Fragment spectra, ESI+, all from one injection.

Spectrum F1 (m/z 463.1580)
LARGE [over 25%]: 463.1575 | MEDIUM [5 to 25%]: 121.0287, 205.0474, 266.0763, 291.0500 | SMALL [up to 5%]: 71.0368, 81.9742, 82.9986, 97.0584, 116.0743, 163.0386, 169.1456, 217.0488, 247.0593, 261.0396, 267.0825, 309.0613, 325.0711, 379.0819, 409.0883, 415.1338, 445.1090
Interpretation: Peaks explained: 291.0500 C14H11O7+, 205.0474 C9H10NaO4+, 121.0287 C7H5O2+. [M+Na]+ of C21H28O10; best candidate, uncertain: COc1cc(C(O)C(CO)Oc2c(OC)cc(C(O)C(O)CO)cc2OC)ccc1O. Estimated probability 0.53. Observed at 212 s.
Candidates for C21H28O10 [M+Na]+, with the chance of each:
53% COc1cc(C(O)C(CO)Oc2c(OC)cc(C(O)C(O)CO)cc2OC)ccc1O
47% something else

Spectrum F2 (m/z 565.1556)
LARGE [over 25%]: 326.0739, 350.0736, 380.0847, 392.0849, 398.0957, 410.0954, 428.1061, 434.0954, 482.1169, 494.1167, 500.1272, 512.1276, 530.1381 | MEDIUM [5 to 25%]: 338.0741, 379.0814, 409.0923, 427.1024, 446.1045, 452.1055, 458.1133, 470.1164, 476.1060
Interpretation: Composition C26H29O14+; not identified further. A better scan would help confirm this. Observed at 218 s.

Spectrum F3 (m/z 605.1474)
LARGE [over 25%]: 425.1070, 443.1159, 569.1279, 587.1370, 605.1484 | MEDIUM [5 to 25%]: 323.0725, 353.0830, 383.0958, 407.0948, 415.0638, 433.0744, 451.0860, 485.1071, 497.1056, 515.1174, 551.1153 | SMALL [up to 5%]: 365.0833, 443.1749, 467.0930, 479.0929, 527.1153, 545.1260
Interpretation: Precursor loses H2O to 587.1370, 2 H2O to 569.1279, 3 H2O to 551.1153. Main product ions: 587.1370 C26H28NaO14+, 443.1159 C17H24NaO12+, 433.0744 C18H18NaO11+. [M+Na]+ of C26H30O15; a weak lead is O=C(CC(=O)c1c(O)c(C2OCC(O)C(O)C2O)c(O)c(C2OC(CO)C(O)C(O)C2O)c1O)c1ccc(O)cc1 or something close to it. Estimated probability 0.51. Observed at 220 s.
Candidates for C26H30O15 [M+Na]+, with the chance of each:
37% O=C(CC(=O)c1c(O)c(C2OCC(O)C(O)C2O)c(O)c(C2OC(CO)C(O)C(O)C2O)c1O)c1ccc(O)cc1
63% something else

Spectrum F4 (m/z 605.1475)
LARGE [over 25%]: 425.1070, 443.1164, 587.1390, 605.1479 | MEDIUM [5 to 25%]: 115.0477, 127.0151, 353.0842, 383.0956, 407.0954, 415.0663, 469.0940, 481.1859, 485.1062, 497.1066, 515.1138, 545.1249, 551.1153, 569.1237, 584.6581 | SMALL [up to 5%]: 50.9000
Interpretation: Precursor loses H2O to 587.1390, 3 H2O to 551.1153. Main product ions: 587.1390 C26H28NaO14+, 485.1062 C22H22NaO11+, 443.1164 C17H24NaO12+, 415.0663 C20H15O10+, 383.0956 C15H20NaO10+, 353.0842 C14H18NaO9+. [M+Na]+ of C26H30O15; a weak lead is O=C(CC(=O)c1c(O)c(C2OCC(O)C(O)C2O)c(O)c(C2OC(CO)C(O)C(O)C2O)c1O)c1ccc(O)cc1 or something close to it. Estimated probability 0.50. Observed at 217 s.
Candidates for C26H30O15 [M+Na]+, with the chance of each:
37% O=C(CC(=O)c1c(O)c(C2OCC(O)C(O)C2O)c(O)c(C2OC(CO)C(O)C(O)C2O)c1O)c1ccc(O)cc1
63% something else

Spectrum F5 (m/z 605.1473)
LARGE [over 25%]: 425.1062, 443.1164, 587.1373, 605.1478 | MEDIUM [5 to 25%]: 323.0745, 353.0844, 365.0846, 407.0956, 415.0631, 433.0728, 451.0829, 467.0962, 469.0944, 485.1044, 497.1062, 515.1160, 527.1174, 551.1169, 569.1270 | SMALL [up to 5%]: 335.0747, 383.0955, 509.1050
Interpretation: Precursor loses H2O to 587.1373, 2 H2O to 569.1270, 3 H2O to 551.1169. Fragment formulas: 587.1373 C26H28NaO14+, 443.1164 C17H24NaO12+, 425.1062 C17H22NaO11+. [M+Na]+ of C26H30O15; a weak lead is O=C(CC(=O)c1c(O)c(C2OCC(O)C(O)C2O)c(O)c(C2OC(CO)C(O)C(O)C2O)c1O)c1ccc(O)cc1 or something close to it. Estimated probability 0.51. Observed at 224 s.
Candidates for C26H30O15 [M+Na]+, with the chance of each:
37% O=C(CC(=O)c1c(O)c(C2OCC(O)C(O)C2O)c(O)c(C2OC(CO)C(O)C(O)C2O)c1O)c1ccc(O)cc1
63% something else

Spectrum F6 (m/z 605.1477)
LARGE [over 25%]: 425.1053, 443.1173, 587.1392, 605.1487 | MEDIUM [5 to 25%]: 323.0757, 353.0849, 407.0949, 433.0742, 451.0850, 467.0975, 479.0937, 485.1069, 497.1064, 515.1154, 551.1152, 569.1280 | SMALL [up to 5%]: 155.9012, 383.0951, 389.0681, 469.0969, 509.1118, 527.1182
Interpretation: Precursor loses H2O to 587.1392, 2 H2O to 569.1280, 3 H2O to 551.1152. Fragment formulas: 587.1392 C26H28NaO14+, 425.1053 C17H22NaO11+. [M+Na]+ of C26H30O15; a weak lead is O=C(CC(=O)c1c(O)c(C2OCC(O)C(O)C2O)c(O)c(C2OC(CO)C(O)C(O)C2O)c1O)c1ccc(O)cc1 or something close to it. Estimated probability 0.51. Observed at 213 s.
Candidates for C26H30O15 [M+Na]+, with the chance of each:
37% O=C(CC(=O)c1c(O)c(C2OCC(O)C(O)C2O)c(O)c(C2OC(CO)C(O)C(O)C2O)c1O)c1ccc(O)cc1
63% something else

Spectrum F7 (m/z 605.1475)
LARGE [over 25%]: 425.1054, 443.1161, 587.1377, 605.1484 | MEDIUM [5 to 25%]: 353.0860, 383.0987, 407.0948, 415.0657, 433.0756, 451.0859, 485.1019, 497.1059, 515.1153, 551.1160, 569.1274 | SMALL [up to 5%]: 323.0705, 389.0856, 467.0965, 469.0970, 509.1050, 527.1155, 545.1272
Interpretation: Precursor loses H2O to 587.1377, 2 H2O to 569.1274, 3 H2O to 551.1160. [M+Na]+ of C26H30O15; a weak lead is O=C(CC(=O)c1c(O)c(C2OCC(O)C(O)C2O)c(O)c(C2OC(CO)C(O)C(O)C2O)c1O)c1ccc(O)cc1 or something close to it. Estimated probability 0.51. Observed at 211 s.
Candidates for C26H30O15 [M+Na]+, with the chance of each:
37% O=C(CC(=O)c1c(O)c(C2OCC(O)C(O)C2O)c(O)c(C2OC(CO)C(O)C(O)C2O)c1O)c1ccc(O)cc1
63% something else

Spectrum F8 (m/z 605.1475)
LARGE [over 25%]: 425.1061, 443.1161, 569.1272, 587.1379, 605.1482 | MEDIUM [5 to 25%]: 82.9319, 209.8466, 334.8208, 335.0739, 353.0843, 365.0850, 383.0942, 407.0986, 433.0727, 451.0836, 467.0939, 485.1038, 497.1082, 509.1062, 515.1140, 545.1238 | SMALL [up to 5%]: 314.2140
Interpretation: Precursor loses H2O to 587.1379, 2 H2O to 569.1272. [M+Na]+ of C26H30O15; a weak lead is O=C(CC(=O)c1c(O)c(C2OCC(O)C(O)C2O)c(O)c(C2OC(CO)C(O)C(O)C2O)c1O)c1ccc(O)cc1 or something close to it. Estimated probability 0.50. Observed at 217 s.
Candidates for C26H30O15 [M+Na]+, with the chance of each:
37% O=C(CC(=O)c1c(O)c(C2OCC(O)C(O)C2O)c(O)c(C2OC(CO)C(O)C(O)C2O)c1O)c1ccc(O)cc1
63% something else

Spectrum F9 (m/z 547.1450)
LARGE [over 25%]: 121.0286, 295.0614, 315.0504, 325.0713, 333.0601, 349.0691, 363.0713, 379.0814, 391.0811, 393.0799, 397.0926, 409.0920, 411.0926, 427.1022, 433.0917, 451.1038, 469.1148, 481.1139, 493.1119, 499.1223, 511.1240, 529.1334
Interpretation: Precursor loses H2O to 529.1334, 2 H2O to 511.1240. [M+H-H2O]+ of C26H28O14; a weak lead is Schaftoside, O=c1cc(-c2ccc(O)cc2)oc2c(C3OCC(O)C(O)C3O)c(O)c(C3OC(CO)C(O)C(O)C3O)c(O)c12 or something close to it. Estimated probability 0.62. Observed at 212 s.
Candidates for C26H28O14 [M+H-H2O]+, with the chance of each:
13% Schaftoside, O=c1cc(-c2ccc(O)cc2)oc2c(C3OCC(O)C(O)C3O)c(O)c(C3OC(CO)C(O)C(O)C3O)c(O)c12
7% Isoschaftoside, O=c1cc(-c2ccc(O)cc2)oc2c(C3OC(CO)C(O)C(O)C3O)c(O)c(C3OCC(O)C(O)C3O)c(O)c12
80% something else

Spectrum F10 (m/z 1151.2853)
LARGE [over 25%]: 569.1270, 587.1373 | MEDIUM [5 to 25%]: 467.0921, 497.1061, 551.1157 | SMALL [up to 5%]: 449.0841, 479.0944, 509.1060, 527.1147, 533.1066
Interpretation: Fragments: 509.1060 C24H22NaO11+, 497.1061 C23H22NaO11+. Composition C52H56NaO28+; not identified further. Much of the strong signal is not assigned to this ion. Observed at 224 s.

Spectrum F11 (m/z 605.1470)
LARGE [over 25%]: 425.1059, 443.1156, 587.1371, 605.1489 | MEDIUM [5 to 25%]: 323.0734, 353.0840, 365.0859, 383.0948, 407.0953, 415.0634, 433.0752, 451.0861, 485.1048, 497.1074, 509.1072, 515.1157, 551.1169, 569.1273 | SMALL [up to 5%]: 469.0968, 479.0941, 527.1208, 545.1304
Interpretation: Precursor loses H2O to 587.1371, 2 H2O to 569.1273, 3 H2O to 551.1169. Fragments: 587.1371 C26H28NaO14+, 485.1048 C22H22NaO11+, 443.1156 C17H24NaO12+, 425.1059 C17H22NaO11+. [M+Na]+ of C26H30O15; a weak lead is O=C(CC(=O)c1c(O)c(C2OCC(O)C(O)C2O)c(O)c(C2OC(CO)C(O)C(O)C2O)c1O)c1ccc(O)cc1 or something close to it. Estimated probability 0.51. Observed at 225 s.
Candidates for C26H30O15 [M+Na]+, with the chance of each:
37% O=C(CC(=O)c1c(O)c(C2OCC(O)C(O)C2O)c(O)c(C2OC(CO)C(O)C(O)C2O)c1O)c1ccc(O)cc1
63% something else

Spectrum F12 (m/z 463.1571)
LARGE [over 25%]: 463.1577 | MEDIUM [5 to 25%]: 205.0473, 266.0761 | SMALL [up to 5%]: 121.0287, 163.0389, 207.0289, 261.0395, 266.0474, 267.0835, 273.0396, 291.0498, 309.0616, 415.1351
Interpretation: Fragment formulas: 267.0835 C11H16NaO6+, 205.0473 C9H10NaO4+, 121.0287 C7H5O2+. [M+Na]+ of C21H28O10; best candidate, uncertain: COc1cc(C(O)C(CO)Oc2c(OC)cc(C(O)C(O)CO)cc2OC)ccc1O. Estimated probability 0.59. Observed at 215 s.
Candidates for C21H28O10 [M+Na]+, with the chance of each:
59% COc1cc(C(O)C(CO)Oc2c(OC)cc(C(O)C(O)CO)cc2OC)ccc1O
41% something else

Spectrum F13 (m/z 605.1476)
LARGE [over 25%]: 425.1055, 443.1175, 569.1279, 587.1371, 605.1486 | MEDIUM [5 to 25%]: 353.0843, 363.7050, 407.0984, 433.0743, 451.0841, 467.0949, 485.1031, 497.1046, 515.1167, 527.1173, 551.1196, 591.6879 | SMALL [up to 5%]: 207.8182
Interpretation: Precursor loses H2O to 587.1371, 2 H2O to 569.1279. Main product ions: 587.1371 C26H28NaO14+, 515.1167 C23H24NaO12+, 425.1055 C17H22NaO11+. [M+Na]+ of C26H30O15; a weak lead is O=C(CC(=O)c1c(O)c(C2OCC(O)C(O)C2O)c(O)c(C2OC(CO)C(O)C(O)C2O)c1O)c1ccc(O)cc1 or something close to it. Estimated probability 0.51. Observed at 214 s.
Candidates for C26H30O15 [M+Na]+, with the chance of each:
37% O=C(CC(=O)c1c(O)c(C2OCC(O)C(O)C2O)c(O)c(C2OC(CO)C(O)C(O)C2O)c1O)c1ccc(O)cc1
63% something else

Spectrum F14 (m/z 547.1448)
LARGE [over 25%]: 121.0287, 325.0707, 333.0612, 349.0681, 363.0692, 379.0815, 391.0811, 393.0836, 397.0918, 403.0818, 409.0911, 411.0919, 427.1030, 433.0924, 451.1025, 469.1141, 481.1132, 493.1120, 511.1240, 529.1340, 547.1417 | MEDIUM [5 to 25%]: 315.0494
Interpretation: Precursor loses H2O to 529.1340, 2 H2O to 511.1240, 3 H2O to 493.1120. Fragment formulas: 511.1240 C26H23O11+, 433.0924 C24H17O8+, 427.1030 C22H19O9+, 409.0911 C22H17O8+, 379.0815 C21H15O7+, 121.0287 C7H5O2+. [M+H-H2O]+ of C26H28O14; a weak lead is Schaftoside, O=c1cc(-c2ccc(O)cc2)oc2c(C3OCC(O)C(O)C3O)c(O)c(C3OC(CO)C(O)C(O)C3O)c(O)c12 or something close to it. Estimated probability 0.62. Observed at 216 s.
Candidates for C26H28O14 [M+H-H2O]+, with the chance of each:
13% Schaftoside, O=c1cc(-c2ccc(O)cc2)oc2c(C3OCC(O)C(O)C3O)c(O)c(C3OC(CO)C(O)C(O)C3O)c(O)c12
7% Isoschaftoside, O=c1cc(-c2ccc(O)cc2)oc2c(C3OC(CO)C(O)C(O)C3O)c(O)c(C3OCC(O)C(O)C3O)c(O)c12
80% something else

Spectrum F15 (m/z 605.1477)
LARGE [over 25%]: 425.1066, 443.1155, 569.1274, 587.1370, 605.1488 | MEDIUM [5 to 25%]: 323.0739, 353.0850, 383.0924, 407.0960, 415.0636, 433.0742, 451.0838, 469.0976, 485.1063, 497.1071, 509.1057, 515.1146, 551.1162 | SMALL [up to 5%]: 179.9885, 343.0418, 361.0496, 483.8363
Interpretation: Precursor loses H2O to 587.1370, 2 H2O to 569.1274, 3 H2O to 551.1162. Peaks explained: 587.1370 C26H28NaO14+, 485.1063 C22H22NaO11+, 451.0838 C18H20NaO12+, 443.1155 C17H24NaO12+, 425.1066 C17H22NaO11+, 407.0960 C17H20NaO10+. [M+Na]+ of C26H30O15; a weak lead is O=C(CC(=O)c1c(O)c(C2OCC(O)C(O)C2O)c(O)c(C2OC(CO)C(O)C(O)C2O)c1O)c1ccc(O)cc1 or something close to it. Estimated probability 0.51. Observed at 215 s.
Candidates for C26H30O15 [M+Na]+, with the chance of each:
37% O=C(CC(=O)c1c(O)c(C2OCC(O)C(O)C2O)c(O)c(C2OC(CO)C(O)C(O)C2O)c1O)c1ccc(O)cc1
63% something else

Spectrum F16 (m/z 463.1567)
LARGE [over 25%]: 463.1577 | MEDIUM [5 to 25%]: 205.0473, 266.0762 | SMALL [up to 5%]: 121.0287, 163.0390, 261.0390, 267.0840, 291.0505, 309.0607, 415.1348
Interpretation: Fragment formulas: 267.0840 C11H16NaO6+, 205.0473 C9H10NaO4+. [M+Na]+ of C21H28O10; best candidate, uncertain: COc1cc(C(O)C(CO)Oc2c(OC)cc(C(O)C(O)CO)cc2OC)ccc1O. Estimated probability 0.60. Observed at 214 s.
Candidates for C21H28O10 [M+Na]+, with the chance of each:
60% COc1cc(C(O)C(CO)Oc2c(OC)cc(C(O)C(O)CO)cc2OC)ccc1O
40% something else

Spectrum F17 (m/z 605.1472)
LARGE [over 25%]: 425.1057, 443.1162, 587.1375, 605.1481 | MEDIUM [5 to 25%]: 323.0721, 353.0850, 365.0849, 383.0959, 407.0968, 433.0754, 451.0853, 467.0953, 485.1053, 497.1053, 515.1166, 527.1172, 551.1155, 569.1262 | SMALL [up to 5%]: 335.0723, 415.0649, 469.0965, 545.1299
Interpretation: Precursor loses H2O to 587.1375, 2 H2O to 569.1262, 3 H2O to 551.1155. Fragment formulas: 587.1375 C26H28NaO14+, 443.1162 C17H24NaO12+. [M+Na]+ of C26H30O15; a weak lead is O=C(CC(=O)c1c(O)c(C2OCC(O)C(O)C2O)c(O)c(C2OC(CO)C(O)C(O)C2O)c1O)c1ccc(O)cc1 or something close to it. Estimated probability 0.51. Observed at 222 s.
Candidates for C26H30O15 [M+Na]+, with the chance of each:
37% O=C(CC(=O)c1c(O)c(C2OCC(O)C(O)C2O)c(O)c(C2OC(CO)C(O)C(O)C2O)c1O)c1ccc(O)cc1
63% something else

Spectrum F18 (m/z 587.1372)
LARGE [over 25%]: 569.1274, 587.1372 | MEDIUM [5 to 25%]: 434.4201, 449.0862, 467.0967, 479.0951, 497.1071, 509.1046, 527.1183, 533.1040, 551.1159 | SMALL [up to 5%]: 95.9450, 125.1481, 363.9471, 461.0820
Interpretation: Precursor loses H2O to 569.1274, 2 H2O to 551.1159. Fragment formulas: 569.1274 C26H26NaO13+, 509.1046 C24H22NaO11+, 479.0951 C23H20NaO10+. [M+Na]+ of C26H28O14; best candidate, uncertain: Schaftoside, O=c1cc(-c2ccc(O)cc2)oc2c(C3OCC(O)C(O)C3O)c(O)c(C3OC(CO)C(O)C(O)C3O)c(O)c12. Class: Flavonoids. Estimated probability 0.62. Observed at 211 s.
Candidates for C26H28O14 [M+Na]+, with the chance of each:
62% Schaftoside, O=c1cc(-c2ccc(O)cc2)oc2c(C3OCC(O)C(O)C3O)c(O)c(C3OC(CO)C(O)C(O)C3O)c(O)c12
11% Isoschaftoside, O=c1cc(-c2ccc(O)cc2)oc2c(C3OC(CO)C(O)C(O)C3O)c(O)c(C3OCC(O)C(O)C3O)c(O)c12
3% COc1ccc(-c2cc(=O)c3c(O)c(C4OCC(O)C(O)C4O)c(O)c(C4OCC(O)C(O)C4O)c3o2)cc1O
24% something else

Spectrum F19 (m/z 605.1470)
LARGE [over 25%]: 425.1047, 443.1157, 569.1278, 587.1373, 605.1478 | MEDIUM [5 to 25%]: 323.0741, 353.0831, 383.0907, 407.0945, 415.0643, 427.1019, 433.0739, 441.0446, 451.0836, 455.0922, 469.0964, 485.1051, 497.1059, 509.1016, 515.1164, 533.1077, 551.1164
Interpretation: Precursor loses H2O to 587.1373, 2 H2O to 569.1278, 3 H2O to 551.1164. Fragment formulas: 587.1373 C26H28NaO14+, 485.1051 C22H22NaO11+, 443.1157 C17H24NaO12+, 425.1047 C17H22NaO11+. [M+Na]+ of C26H30O15; a weak lead is O=C(CC(=O)c1c(O)c(C2OCC(O)C(O)C2O)c(O)c(C2OC(CO)C(O)C(O)C2O)c1O)c1ccc(O)cc1 or something close to it. Estimated probability 0.51. Observed at 227 s.
Candidates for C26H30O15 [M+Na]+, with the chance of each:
37% O=C(CC(=O)c1c(O)c(C2OCC(O)C(O)C2O)c(O)c(C2OC(CO)C(O)C(O)C2O)c1O)c1ccc(O)cc1
63% something else

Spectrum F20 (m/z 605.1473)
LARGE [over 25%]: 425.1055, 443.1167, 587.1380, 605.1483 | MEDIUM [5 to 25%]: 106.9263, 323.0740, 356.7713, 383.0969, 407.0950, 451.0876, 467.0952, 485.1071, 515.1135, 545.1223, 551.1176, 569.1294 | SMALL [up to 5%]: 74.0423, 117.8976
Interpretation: Precursor loses H2O to 587.1380, 3 H2O to 551.1176. Peaks explained: 587.1380 C26H28NaO14+, 443.1167 C17H24NaO12+, 425.1055 C17H22NaO11+. Composition C26H30NaO15+; not identified further. Estimated probability 0.97. Observed at 219 s.

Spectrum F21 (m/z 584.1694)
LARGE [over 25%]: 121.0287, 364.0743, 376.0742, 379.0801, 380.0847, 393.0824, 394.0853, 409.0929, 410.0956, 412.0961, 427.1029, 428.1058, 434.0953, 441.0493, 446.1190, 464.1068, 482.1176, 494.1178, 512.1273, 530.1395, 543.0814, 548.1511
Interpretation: Precursor loses 3 H2O to 530.1395. Composition C26H31O15+; not identified further. What was isolated is the M+1 isotope of that ion. Observed at 220 s.

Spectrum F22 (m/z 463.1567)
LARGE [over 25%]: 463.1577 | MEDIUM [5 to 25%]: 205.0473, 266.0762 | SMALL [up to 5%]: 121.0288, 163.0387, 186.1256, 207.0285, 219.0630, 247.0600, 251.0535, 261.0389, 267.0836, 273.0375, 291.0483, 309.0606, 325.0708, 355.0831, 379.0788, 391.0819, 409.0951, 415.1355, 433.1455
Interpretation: Fragments: 291.0483 C12H12NaO7+, 267.0836 C11H16NaO6+, 205.0473 C9H10NaO4+, 121.0288 C7H5O2+. [M+Na]+ of C21H28O10; best candidate, uncertain: COc1cc(C(O)C(CO)Oc2c(OC)cc(C(O)C(O)CO)cc2OC)ccc1O. Estimated probability 0.52. Observed at 213 s.
Candidates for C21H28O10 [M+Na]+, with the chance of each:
52% COc1cc(C(O)C(CO)Oc2c(OC)cc(C(O)C(O)CO)cc2OC)ccc1O
48% something else

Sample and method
Source: Euthamia graminifolia
Acquired on: Orbitrap Fusion
Setting: botanical garden, adult live plants
Material: flower
Data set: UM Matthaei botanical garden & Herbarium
Keywords: Plant peptides
Accession: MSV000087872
